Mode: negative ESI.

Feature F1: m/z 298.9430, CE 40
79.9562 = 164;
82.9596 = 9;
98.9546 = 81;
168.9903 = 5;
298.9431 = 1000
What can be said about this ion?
Likely inorganic or metal-containing ion. Confidence 0.80. Observed at 5.9 min.

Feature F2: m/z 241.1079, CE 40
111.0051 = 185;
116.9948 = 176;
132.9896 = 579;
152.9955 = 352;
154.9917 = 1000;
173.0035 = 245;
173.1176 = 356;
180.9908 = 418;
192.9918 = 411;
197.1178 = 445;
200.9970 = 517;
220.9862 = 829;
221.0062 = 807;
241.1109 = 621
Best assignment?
Tentative composition C12H17O5-. Another ion of the same compound would help confirm this. Some main peaks are unassigned, so the spectrum may be mixed. The spectrum may be mixed. Observed at 5.9 min.

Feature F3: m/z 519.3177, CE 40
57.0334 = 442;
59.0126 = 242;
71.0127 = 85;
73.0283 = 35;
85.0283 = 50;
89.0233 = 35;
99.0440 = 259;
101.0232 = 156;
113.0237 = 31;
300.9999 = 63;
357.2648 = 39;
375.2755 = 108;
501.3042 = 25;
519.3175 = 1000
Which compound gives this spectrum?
Ranked ion formulas (unconfirmed): C27H43N4O6- (score 0.11, explains 93%). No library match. Observed at 5.9 min.

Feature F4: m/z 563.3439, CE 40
55.9242 = 38;
59.0126 = 1000 "C2H3O2-";
71.0126 = 142 "C3H3O2-";
73.0289 = 71 "C3H5O2-";
83.0133 = 35;
85.0283 = 119 "C4H5O2-";
101.0233 = 107 "C4H5O3-";
113.0232 = 147 "C5H5O3-";
161.0464 = 64;
301.0017 = 39;
359.2851 = 57;
503.3226 = 877;
521.3325 = 397;
563.3456 = 220 "C28H51O11- (precursor)"
Best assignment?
Tentative composition C28H51O11-. Another ion of the same compound would help confirm this. Confidence 0.88. Observed at 5.9 min.

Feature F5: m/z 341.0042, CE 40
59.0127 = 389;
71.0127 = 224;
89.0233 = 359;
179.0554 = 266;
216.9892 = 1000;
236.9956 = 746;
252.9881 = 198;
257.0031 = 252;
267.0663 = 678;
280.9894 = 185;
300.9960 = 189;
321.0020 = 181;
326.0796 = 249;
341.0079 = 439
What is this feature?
No formula scored well. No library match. The spectrum may be mixed. Observed at 5.9 min.

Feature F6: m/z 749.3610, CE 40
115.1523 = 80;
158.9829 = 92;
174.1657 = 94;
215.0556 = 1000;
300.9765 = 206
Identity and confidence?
Ranked ion formulas (unconfirmed): C43H52F3N2O4S- (score 0.13, explains 88%). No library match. Observed at 5.9 min.

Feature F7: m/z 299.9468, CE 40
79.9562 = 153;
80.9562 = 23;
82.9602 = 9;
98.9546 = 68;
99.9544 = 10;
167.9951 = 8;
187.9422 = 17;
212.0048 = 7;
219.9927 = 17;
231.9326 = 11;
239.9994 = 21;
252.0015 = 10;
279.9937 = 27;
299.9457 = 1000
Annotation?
Likely inorganic or metal-containing ion. Confidence 0.80. Observed at 6.0 min.

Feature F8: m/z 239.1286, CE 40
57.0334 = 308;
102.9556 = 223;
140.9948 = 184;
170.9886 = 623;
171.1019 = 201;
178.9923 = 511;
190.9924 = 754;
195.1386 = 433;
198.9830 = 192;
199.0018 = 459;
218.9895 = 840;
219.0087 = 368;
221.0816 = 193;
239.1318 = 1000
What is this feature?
No formula scored well. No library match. The spectrum may be mixed. Observed at 6.0 min.

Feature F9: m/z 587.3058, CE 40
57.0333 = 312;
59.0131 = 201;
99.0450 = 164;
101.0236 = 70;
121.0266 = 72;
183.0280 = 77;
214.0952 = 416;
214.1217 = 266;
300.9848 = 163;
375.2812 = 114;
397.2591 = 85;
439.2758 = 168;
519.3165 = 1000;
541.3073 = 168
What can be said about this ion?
No formula scored well. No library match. Observed at 6.0 min.

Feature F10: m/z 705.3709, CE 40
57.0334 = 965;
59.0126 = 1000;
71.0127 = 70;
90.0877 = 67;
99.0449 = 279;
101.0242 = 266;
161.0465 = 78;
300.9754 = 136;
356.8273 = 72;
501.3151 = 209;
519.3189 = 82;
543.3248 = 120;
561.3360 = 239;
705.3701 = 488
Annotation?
No formula scored well. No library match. Observed at 6.0 min.

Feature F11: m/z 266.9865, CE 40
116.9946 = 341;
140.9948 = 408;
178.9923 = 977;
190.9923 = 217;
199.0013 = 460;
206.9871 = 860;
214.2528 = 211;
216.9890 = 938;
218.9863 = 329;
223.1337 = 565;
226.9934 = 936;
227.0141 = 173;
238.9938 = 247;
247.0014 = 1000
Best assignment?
No formula scored well. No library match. The spectrum may be mixed. Observed at 6.0 min.

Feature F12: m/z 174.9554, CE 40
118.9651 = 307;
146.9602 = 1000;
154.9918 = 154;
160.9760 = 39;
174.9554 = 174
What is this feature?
Likely inorganic or metal-containing ion. Confidence 0.80. Observed at 6.0 min.

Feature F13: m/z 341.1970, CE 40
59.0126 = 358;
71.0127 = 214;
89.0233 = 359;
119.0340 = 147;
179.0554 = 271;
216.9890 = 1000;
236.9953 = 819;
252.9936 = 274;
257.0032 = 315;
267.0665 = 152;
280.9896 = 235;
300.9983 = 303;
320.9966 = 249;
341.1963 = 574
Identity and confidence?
Tentative composition C18H29O6-. Another ion of the same compound would help confirm this. Some main peaks are unassigned, so the spectrum may be mixed. The spectrum may be mixed. Observed at 6.0 min.

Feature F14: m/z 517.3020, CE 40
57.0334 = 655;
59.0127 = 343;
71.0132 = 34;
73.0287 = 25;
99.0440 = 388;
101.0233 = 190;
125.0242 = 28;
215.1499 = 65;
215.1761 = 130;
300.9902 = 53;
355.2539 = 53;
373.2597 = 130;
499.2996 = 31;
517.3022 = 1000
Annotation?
No formula scored well. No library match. Observed at 6.0 min.

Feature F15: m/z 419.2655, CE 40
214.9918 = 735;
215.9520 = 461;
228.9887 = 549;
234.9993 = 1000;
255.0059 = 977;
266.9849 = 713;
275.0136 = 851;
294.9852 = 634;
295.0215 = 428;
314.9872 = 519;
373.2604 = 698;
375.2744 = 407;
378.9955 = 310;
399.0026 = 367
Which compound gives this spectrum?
Tentative composition C21H39O8-. Another ion of the same compound would help confirm this. Some main peaks are unassigned, so the spectrum may be mixed. The spectrum may be mixed. Observed at 6.0 min.

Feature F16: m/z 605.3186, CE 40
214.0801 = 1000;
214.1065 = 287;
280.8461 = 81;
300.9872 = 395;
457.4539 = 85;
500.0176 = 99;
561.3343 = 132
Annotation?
Tentative composition C29H49O13-. Another ion of the same compound would help confirm this. Observed at 6.0 min.

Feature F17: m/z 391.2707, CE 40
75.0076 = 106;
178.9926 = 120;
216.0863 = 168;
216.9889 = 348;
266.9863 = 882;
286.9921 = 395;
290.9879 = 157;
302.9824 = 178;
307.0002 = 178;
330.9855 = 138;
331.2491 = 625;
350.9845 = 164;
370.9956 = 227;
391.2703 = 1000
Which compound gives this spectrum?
No formula scored well. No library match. The spectrum may be mixed. Observed at 6.0 min.

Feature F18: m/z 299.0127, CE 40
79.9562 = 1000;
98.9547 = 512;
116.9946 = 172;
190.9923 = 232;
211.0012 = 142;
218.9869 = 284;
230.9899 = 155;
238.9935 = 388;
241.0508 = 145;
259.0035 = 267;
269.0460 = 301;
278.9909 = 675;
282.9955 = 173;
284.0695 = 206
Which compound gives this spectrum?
Likely inorganic or metal-containing ion. This scan alone may not settle the call. Confidence 0.78. The spectrum may be mixed. Observed at 6.0 min.

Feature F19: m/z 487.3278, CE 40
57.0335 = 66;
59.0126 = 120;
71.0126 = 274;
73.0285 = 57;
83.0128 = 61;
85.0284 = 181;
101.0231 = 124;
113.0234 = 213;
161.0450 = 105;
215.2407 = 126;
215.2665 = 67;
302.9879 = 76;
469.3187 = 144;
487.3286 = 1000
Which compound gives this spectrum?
No formula scored well. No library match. The spectrum may be mixed. Observed at 6.0 min.

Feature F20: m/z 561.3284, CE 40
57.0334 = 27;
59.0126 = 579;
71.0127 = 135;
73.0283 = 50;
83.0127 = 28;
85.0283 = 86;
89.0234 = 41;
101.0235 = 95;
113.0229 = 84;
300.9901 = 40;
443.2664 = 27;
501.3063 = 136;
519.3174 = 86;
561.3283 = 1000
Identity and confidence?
No formula scored well. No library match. Observed at 6.0 min.

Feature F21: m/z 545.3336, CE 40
59.0126 = 1000 "C2H3O2-";
71.0126 = 112 "C3H3O2-";
85.0290 = 53 "C4H5O2-";
101.0243 = 72 "C4H5O3-";
113.0247 = 72;
161.0471 = 58;
214.7651 = 296;
297.0007 = 66;
301.0066 = 47;
357.2323 = 38;
467.3108 = 66;
485.3125 = 515;
503.3226 = 165;
545.3404 = 72
Which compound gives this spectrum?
Tentative composition C28H49O10-. This scan alone may not settle the call. Confidence 0.79. Observed at 6.0 min.

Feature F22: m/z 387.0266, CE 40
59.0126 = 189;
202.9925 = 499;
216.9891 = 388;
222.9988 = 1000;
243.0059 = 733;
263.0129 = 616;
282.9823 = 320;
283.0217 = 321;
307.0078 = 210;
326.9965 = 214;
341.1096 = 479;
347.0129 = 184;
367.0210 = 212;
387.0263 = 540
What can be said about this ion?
Likely metal adduct ion. Confidence 0.56. The spectrum may be mixed. Observed at 6.0 min.

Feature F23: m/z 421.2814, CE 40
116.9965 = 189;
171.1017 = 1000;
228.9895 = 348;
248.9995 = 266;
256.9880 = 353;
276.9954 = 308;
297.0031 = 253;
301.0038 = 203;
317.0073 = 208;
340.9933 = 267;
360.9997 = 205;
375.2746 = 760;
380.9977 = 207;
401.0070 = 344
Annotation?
Tentative composition C21H41O8-. Another ion of the same compound would help confirm this. Some main peaks are unassigned, so the spectrum may be mixed. The spectrum may be mixed. Observed at 6.0 min.

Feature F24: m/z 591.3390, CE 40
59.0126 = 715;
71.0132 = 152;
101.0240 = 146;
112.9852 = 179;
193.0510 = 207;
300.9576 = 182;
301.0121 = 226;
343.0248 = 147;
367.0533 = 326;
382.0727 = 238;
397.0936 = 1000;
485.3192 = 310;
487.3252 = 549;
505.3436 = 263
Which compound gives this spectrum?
Composition C29H51O12-; not identified further. This scan alone may not settle the call. Some main peaks are unassigned, so the spectrum may be mixed. Observed at 6.1 min.

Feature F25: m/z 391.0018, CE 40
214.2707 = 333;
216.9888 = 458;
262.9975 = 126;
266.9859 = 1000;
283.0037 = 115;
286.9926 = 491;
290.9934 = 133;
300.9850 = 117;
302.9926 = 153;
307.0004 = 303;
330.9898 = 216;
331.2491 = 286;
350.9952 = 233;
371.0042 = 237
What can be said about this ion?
No formula scored well. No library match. The spectrum may be mixed. Observed at 6.1 min.

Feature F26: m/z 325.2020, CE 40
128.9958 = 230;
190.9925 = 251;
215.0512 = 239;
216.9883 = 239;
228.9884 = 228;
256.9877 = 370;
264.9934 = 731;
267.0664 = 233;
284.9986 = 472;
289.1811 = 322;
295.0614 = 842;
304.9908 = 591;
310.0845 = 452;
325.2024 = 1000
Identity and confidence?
No formula scored well. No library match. The spectrum may be mixed. Observed at 6.1 min.

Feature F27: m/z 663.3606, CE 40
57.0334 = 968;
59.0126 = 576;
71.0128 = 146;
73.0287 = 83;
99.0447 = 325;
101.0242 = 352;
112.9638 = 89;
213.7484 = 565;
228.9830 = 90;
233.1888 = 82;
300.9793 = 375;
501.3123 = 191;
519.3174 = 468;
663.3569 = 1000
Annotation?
No formula scored well. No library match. Observed at 6.1 min.

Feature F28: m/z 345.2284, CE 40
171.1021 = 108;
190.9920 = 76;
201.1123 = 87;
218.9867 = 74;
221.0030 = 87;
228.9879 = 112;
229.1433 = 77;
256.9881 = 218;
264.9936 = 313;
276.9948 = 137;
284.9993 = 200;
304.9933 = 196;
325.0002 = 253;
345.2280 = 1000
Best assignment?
No formula scored well. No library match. The spectrum may be mixed. Observed at 6.1 min.

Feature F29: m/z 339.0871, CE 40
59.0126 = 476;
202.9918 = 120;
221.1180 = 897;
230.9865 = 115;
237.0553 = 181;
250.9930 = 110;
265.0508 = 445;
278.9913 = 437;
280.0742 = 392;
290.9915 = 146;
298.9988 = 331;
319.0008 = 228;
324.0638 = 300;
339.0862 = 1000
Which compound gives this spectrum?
Tentative composition C19H15O6-. The spectrum may be mixed. Observed at 6.1 min.

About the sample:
Sample origin: Triticum aestivum
MS platform: Thermo Q Exactive HF-X Orbitrap
Study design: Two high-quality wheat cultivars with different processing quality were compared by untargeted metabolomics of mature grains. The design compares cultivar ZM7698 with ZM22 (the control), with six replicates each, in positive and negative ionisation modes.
Method: negative polarity, C18
Material: grain
Extract: 80% methanol
Strain: Zhengmai 7698
Sample metadata: chromatography: Reversed phase; Thermo Hypersil GOLD C18 (100 x 2.1mm, 1.9um)
Title: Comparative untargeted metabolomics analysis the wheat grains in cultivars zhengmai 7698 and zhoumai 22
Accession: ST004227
